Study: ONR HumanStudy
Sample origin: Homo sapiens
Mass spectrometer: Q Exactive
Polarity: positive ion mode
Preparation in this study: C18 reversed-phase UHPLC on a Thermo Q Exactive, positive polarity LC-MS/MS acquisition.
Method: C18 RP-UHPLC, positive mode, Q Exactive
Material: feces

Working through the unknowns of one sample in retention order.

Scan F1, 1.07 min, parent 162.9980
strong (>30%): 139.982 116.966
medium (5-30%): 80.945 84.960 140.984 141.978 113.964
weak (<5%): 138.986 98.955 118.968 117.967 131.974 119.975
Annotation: Likely inorganic or metal-containing ion. (p = 0.80)

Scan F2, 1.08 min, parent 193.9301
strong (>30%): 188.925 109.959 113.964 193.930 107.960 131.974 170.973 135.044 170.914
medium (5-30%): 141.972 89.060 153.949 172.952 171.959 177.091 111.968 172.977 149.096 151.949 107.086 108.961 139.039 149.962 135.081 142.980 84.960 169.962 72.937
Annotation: Likely inorganic or metal-containing ion. (p = 0.80)

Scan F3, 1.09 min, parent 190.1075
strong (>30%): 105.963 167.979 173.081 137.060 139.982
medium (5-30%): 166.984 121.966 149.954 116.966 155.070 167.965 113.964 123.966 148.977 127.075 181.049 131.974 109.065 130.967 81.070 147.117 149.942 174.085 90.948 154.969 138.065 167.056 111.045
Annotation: Likely formula C8H12O4 ([M+NH4]+, ion C8H16NO4+). Much of the strong signal is not assigned to this ion.

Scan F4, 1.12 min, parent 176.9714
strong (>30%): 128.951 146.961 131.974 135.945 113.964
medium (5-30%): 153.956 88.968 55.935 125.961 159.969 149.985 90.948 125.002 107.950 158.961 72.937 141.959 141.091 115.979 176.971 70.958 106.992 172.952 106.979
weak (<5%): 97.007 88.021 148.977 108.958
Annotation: Likely inorganic or metal-containing ion. (p = 0.80)

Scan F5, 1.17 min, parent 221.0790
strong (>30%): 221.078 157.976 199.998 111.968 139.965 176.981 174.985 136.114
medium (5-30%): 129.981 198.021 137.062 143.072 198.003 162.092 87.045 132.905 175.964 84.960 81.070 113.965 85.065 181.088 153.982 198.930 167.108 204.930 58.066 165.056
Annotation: Ion formula probably C10H14NaO4+. This scan alone may not settle the call. Much of the strong signal is not assigned to this ion.

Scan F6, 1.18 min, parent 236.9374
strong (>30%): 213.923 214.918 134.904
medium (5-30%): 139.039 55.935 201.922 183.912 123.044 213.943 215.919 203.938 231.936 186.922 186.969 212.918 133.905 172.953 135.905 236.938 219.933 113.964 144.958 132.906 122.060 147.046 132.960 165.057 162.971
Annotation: Likely inorganic or metal-containing ion. This scan alone may not settle the call. (p = 0.76)

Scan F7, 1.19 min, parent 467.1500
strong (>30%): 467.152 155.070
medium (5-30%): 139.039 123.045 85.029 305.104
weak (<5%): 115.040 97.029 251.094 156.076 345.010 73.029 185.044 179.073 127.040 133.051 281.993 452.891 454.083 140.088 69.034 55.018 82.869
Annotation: Likely formula C20H28O11 ([M+Na]+, ion C20H28NaO11+). This ion alone may not settle the call. (p = 0.79).
Fragment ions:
  467.152 precursor
  305.104 C16H17O6+
  155.070 C8H11O3+
  139.039 C7H7O3+
  133.051 C5H9O4+
  127.040 C6H7O3+
  123.045 C7H7O2+
  115.040 C5H7O3+
  97.029 C5H5O2+
  85.029 C4H5O2+
  73.029 C3H5O2+
  69.034 C4H5O+
  55.018 C3H3O+

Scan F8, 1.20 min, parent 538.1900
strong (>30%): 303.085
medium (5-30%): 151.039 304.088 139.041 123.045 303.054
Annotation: Tentative formulas, best first: C25H32NO12+, score 0.23. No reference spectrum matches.

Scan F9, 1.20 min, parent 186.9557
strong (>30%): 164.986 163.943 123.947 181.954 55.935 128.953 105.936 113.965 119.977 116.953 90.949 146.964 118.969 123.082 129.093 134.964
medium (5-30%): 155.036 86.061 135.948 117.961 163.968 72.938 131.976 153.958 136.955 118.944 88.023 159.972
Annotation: Likely inorganic or metal-containing ion. (p = 0.80)

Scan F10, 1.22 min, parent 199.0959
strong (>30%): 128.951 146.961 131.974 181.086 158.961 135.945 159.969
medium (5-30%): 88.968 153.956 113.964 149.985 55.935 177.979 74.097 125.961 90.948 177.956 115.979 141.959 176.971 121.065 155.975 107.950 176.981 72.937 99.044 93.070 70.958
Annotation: The ion is C10H15O4+. This scan alone may not settle the call. Much of the strong signal is not assigned to this ion.

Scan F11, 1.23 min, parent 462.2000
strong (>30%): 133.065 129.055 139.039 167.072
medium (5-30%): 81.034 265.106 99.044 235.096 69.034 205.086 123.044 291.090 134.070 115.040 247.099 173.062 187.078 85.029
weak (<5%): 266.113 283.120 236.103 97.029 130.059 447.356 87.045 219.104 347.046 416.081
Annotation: Ion formula probably C20H32NO11+. (p = 0.81).
Fragment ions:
  291.090 C8H19O11+
  265.106 C14H17O5+
  235.096 C13H15O4+
  205.086 C12H13O3+
  139.039 C7H7O3+
  133.065 C9H9O+
  129.055 C6H9O3+
  123.044 C7H7O2+
  115.040 C5H7O3+
  99.044 C5H7O2+
  97.029 C5H5O2+
  85.029 C4H5O2+
  81.034 C5H5O+
  69.034 C4H5O+

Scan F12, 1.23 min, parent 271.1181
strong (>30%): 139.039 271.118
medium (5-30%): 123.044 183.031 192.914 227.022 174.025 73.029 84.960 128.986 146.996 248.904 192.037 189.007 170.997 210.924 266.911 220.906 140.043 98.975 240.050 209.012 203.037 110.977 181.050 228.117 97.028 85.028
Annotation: By mass alone: 85.028 C4H5O2+, 73.029 C3H5O2+. Formula: undetermined. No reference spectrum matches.

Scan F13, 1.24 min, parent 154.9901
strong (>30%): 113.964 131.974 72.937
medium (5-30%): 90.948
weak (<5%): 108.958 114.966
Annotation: Likely inorganic or metal-containing ion. (p = 0.80)

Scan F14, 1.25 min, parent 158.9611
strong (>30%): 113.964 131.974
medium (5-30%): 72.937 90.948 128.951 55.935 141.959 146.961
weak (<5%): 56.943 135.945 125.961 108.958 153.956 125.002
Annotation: Likely inorganic or metal-containing ion. (p = 0.80)

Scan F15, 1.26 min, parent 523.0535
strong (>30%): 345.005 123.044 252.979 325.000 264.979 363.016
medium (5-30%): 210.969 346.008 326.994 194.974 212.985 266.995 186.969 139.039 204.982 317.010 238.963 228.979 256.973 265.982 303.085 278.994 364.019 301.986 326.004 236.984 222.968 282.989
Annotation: Tentative formulas, best first: C22H19O13S+, score 0.17. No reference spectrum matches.

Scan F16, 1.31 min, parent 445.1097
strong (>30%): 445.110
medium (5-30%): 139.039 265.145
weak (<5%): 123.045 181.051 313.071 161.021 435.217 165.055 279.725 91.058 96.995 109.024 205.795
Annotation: Likely Oc1ccc(C2Oc3cc(OC4OCC(O)C(O)C4O)cc(O)c3CC2O)cc1O or a close isomer (C20H22O10, [M+Na]+). Likely class: Flavonoids. This scan alone may not settle the call. (p = 0.78).
Chance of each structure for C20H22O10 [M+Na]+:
  OCC1OC(Oc2cc(O)c3c(c2)OC(c2ccc(O)c(O)c2)C(O)C3)C(O)C1O (0.20)
  Oc1ccc(C2Oc3cc(OC4OCC(O)C(O)C4O)cc(O)c3CC2O)cc1O (0.17)
  something else (0.63)
Fragment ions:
  445.110 precursor
  165.055 C9H9O3+
  161.021 C7H6NaO3+
  139.039 C7H7O3+
  123.045 C7H7O2+

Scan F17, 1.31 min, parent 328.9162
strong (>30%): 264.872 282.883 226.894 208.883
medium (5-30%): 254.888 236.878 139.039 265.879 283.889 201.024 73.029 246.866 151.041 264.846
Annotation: Likely inorganic or metal-containing ion. (p = 0.80)

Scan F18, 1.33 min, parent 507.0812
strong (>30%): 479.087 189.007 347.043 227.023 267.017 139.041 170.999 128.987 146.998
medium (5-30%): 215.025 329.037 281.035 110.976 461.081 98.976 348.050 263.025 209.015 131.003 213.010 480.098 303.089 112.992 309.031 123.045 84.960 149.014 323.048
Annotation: Likely metal adduct ion. (p = 0.75)

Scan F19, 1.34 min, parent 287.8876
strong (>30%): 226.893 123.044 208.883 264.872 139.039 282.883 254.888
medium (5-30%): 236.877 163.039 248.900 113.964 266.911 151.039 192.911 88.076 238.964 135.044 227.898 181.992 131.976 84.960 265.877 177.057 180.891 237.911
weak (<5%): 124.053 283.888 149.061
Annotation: Likely inorganic or metal-containing ion. (p = 0.80)
